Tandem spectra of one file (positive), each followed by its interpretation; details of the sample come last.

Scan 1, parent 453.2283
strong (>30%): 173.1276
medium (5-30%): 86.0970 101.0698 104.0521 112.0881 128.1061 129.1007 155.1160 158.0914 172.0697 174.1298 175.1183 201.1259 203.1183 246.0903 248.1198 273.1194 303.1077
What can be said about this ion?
Fragments with one fitting formula: 158.0914 C6H12N3O2+, 101.0698 C4H9N2O+. No formula scored well. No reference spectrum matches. Observed at 3.2 min.

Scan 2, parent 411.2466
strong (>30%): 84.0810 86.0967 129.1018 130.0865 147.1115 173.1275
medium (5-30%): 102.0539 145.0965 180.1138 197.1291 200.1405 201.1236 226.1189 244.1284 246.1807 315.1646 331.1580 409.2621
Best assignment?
Fragments with one fitting formula: 147.1115 C6H15N2O2+, 145.0965 C6H13N2O2+, 130.0865 C6H12NO2+, 129.1018 C6H13N2O+, 102.0539 C4H8NO2+, 86.0967 C5H12N+, 84.0810 C5H10N+. No formula scored well. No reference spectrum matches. Observed at 3.3 min.

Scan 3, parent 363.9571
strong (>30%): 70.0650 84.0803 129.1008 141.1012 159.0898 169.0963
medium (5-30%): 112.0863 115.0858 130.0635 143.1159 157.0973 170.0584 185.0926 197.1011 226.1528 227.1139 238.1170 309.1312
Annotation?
Fragments with one fitting formula: 115.0858 C5H11N2O+, 112.0863 C5H10N3+, 84.0803 C5H10N+, 70.0650 C4H8N+. No formula scored well. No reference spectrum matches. Observed at 3.3 min.

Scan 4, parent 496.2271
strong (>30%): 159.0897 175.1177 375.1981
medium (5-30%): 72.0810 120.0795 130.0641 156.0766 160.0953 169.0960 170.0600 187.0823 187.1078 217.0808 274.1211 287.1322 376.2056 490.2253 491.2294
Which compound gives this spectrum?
Fragments with one fitting formula: 130.0641 C9H8N+, 72.0810 C4H10N+. No formula scored well. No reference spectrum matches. Observed at 3.4 min.

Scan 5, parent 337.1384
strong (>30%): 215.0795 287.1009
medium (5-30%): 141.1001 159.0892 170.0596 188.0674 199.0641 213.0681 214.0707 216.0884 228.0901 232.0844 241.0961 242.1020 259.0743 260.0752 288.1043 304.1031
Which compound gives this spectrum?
C16H21N2O6+; most likely C16H20N2O6 as [M+H]+. No structure assigned. A better scan would help confirm this. Observed at 3.4 min.
Peak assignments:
- m/z 287.1009 C15H15N2O4+ loss of CH6O2
- m/z 242.1020 C11H16NO5+ loss of C5H5NO
- m/z 241.0961 C14H13N2O2+ loss of C2H8O4
- m/z 216.0884 C12H12N2O2+•
- m/z 214.0707 C9H12NO5+ loss of C7H9NO
- m/z 170.0596 C11H8NO+ loss of C5H13NO5
Chance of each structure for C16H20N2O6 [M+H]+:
- CC(=O)NC(CCC(=O)NC(Cc1ccccc1)C(=O)O)C(=O)O (in silico) 17%
- something else 83%

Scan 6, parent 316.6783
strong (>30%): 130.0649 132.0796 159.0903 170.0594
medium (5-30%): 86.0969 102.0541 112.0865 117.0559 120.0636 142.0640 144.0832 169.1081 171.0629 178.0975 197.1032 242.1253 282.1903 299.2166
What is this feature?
Fragments with one fitting formula: 112.0865 C5H10N3+, 102.0541 C4H8NO2+, 86.0969 C5H12N+. No formula scored well. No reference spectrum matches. Observed at 3.4 min.

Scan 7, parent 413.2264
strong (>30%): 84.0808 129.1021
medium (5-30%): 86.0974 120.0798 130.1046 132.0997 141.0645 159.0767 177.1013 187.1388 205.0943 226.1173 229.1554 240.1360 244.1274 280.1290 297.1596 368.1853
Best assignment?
Fragments with one fitting formula: 141.0645 C6H9N2O2+, 129.1021 C6H13N2O+, 120.0798 C8H10N+, 84.0808 C5H10N+. Ranked ion formulas (unconfirmed): C19H30N6NaO3+ (82% of fragment height). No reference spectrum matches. Observed at 3.6 min.

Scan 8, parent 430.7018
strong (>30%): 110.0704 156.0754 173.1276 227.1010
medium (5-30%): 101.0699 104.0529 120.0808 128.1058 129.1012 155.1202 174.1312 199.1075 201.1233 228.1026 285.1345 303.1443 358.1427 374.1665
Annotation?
Fragments with one fitting formula: 156.0754 C6H10N3O2+, 120.0808 C8H10N+, 110.0704 C5H8N3+, 101.0699 C4H9N2O+. No formula scored well. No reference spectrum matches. Observed at 3.6 min.

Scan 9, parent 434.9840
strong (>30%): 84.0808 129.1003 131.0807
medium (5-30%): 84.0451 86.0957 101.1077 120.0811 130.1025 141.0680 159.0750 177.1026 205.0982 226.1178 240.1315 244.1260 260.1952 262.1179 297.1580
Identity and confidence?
Fragments with one fitting formula: 159.0750 C6H11N2O3+, 131.0807 C5H11N2O2+, 120.0811 C8H10N+, 101.1077 C5H13N2+, 86.0957 C5H12N+, 84.0808 C5H10N+. No formula scored well. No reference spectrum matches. Observed at 3.7 min.

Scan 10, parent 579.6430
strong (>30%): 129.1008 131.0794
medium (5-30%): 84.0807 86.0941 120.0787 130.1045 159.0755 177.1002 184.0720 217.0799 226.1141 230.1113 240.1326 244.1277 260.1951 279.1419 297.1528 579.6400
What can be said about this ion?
Fragments with one fitting formula: 159.0755 C6H11N2O3+, 84.0807 C5H10N+. No formula scored well. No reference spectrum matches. Observed at 3.7 min.

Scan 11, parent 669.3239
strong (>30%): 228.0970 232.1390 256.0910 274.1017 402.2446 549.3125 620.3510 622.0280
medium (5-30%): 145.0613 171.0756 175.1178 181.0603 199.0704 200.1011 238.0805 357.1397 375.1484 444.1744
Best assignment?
Fragments with one fitting formula: 171.0756 C7H11N2O3+. No formula scored well. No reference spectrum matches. Observed at 3.7 min.

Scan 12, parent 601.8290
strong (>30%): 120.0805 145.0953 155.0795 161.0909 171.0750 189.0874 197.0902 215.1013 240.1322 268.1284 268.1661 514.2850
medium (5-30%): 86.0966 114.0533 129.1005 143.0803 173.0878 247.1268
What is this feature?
Fragments with one fitting formula: 171.0750 C7H11N2O3+, 161.0909 C6H13N2O3+, 143.0803 C6H11N2O2+, 120.0805 C8H10N+, 86.0966 C5H12N+. No formula scored well. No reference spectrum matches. Observed at 3.8 min.

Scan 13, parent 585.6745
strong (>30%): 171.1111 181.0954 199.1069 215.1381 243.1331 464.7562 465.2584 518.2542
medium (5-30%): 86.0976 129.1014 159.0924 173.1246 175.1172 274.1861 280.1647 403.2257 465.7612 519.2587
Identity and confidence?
No formula scored well. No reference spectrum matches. Observed at 3.8 min.

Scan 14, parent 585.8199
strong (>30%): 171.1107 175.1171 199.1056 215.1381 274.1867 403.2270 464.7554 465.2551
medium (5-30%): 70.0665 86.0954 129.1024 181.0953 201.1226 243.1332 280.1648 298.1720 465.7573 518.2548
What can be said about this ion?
Fragments with one fitting formula: 129.1024 C6H13N2O+, 86.0954 C5H12N+. No formula scored well. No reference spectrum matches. Observed at 3.8 min.

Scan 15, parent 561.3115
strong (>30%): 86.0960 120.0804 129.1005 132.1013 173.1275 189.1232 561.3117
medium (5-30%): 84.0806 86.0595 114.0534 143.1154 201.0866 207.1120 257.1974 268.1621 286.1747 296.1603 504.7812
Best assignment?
Fragments with one fitting formula: 120.0804 C8H10N+, 86.0960 C5H12N+, 86.0595 C4H8NO+, 84.0806 C5H10N+. No formula scored well. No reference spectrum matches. Observed at 4.0 min.

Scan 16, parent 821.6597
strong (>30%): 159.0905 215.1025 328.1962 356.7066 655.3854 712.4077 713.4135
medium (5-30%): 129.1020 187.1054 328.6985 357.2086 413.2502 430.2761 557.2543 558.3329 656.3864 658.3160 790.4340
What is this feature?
Fragments with one fitting formula: 159.0905 C10H11N2+, 129.1020 C6H13N2O+. No formula scored well. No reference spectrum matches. Observed at 4.9 min.

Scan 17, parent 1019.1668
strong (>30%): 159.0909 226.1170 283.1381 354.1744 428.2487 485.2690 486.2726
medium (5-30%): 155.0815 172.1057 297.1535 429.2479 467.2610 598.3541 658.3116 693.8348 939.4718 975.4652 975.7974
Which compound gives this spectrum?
Fragments with one fitting formula: 159.0909 C10H11N2+. No formula scored well. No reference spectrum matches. Observed at 5.0 min.

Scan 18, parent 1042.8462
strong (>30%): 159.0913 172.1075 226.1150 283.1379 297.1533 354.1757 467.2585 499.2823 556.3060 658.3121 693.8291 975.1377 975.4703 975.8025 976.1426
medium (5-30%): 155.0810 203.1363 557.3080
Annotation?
Fragments with one fitting formula: 159.0913 C10H11N2+, 155.0810 C7H11N2O2+. No formula scored well. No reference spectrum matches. Observed at 5.0 min.

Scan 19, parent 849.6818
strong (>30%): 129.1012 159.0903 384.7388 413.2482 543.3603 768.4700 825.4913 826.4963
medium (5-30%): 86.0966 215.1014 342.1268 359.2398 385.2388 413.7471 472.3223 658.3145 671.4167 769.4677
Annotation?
Fragments with one fitting formula: 159.0903 C10H11N2+, 86.0966 C5H12N+. No formula scored well. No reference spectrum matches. Observed at 5.1 min.

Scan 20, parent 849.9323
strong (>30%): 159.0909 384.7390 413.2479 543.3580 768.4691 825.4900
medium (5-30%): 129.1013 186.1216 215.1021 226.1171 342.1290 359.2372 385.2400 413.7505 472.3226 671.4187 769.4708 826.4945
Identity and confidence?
Fragments with one fitting formula: 159.0909 C10H11N2+. No formula scored well. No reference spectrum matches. Observed at 5.1 min.

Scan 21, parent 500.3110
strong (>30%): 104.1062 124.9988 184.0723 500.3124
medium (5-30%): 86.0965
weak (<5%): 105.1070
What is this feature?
Ion formula C26H47NO6P+; adduct and structure open. Class: Glycerophospholipids. Observed at 6.2 min.
Peak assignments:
- m/z 500.3124 C26H47NO6P+ precursor
- m/z 184.0723 C5H15NO4P+
- m/z 124.9988 C2H6O4P+
- m/z 104.1062 C5H14NO+
- m/z 86.0965 C5H12N+

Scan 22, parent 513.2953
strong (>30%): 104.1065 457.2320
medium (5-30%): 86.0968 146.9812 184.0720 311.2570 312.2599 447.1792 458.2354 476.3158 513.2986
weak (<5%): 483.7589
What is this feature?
Best ion formula, uncertain: C27H46O7P+. Another ion of the same compound would help confirm this. Observed at 6.6 min.
Peak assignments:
- m/z 513.2986 C27H46O7P+ precursor
- m/z 457.2320 C23H38O7P+ loss of C4H8
- m/z 311.2570 C19H35O3+

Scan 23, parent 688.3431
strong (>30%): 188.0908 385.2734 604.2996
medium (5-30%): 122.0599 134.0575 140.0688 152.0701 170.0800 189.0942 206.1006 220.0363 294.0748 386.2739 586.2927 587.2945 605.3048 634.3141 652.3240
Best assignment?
Tentatively CCC=CCC=CCC=CCC=CCC=CCC=CCCC(=O)OC(CO)COP(=O)(O)OCCNCC1(O)OCC(O)C(O)C1O or a related isomer (C33H54NO12P, [M+H]+). Observed at 6.7 min.
Peak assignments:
- m/z 652.3240 C33H51NO10P+ loss of 2 H2O
- m/z 634.3141 C33H49NO9P+ loss of 3 H2O
- m/z 604.2996 C32H47NO8P+ loss of CH8O4
- m/z 586.2927 C32H45NO7P+ loss of CH10O5
- m/z 385.2734 C25H37O3+
- m/z 294.0748 C17H12NO4+
- m/z 220.0363 C7H11NO5P+
- m/z 206.1006 C8H16NO5+
- m/z 188.0908 C8H14NO4+
- m/z 170.0800 C8H12NO3+
- m/z 152.0701 C8H10NO2+
- m/z 122.0599 C7H8NO+
Chance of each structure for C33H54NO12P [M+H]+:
- CCC=CCC=CCC=CCC=CCC=CCC=CCCC(=O)OC(CO)COP(=O)(O)OCCNCC1(O)OCC(O)C(O)C1O 37%
- CCC=CCC=CCC=CCC=CCC=CCC=CCCC(=O)OCC(O)COP(=O)(O)OCCNCC1(O)OCC(O)C(O)C1O 33%
- something else 30%

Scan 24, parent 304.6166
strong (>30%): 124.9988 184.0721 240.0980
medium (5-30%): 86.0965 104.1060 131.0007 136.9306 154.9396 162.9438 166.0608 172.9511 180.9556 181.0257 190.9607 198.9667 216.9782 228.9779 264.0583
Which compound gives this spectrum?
Reads as inorganic or metal-containing ion. A better scan would help confirm this. Observed at 6.8 min.

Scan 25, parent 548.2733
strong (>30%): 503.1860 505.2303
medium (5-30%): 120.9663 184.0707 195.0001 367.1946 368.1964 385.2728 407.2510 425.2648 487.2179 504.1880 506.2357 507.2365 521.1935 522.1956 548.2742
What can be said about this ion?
Ion formula C27H44NNaO7P+; adduct and structure open. Observed at 6.8 min.

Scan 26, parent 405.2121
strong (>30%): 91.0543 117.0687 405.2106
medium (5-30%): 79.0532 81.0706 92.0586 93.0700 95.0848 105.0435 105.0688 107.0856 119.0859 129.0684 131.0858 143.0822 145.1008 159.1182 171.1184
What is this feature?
Fragments with one fitting formula: 145.1008 C11H13+, 117.0687 C9H9+, 107.0856 C8H11+, 105.0688 C8H9+, 105.0435 C6H5N2+, 95.0848 C7H11+, 93.0700 C7H9+, 91.0543 C7H7+, 79.0532 C6H7+. No formula scored well. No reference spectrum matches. Observed at 7.3 min.

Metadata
Source given for the study: food metagenome
MS platform: maXis
Sample: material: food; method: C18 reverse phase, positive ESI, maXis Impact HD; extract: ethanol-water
Study: GFOP - Food - Plate1-26;28
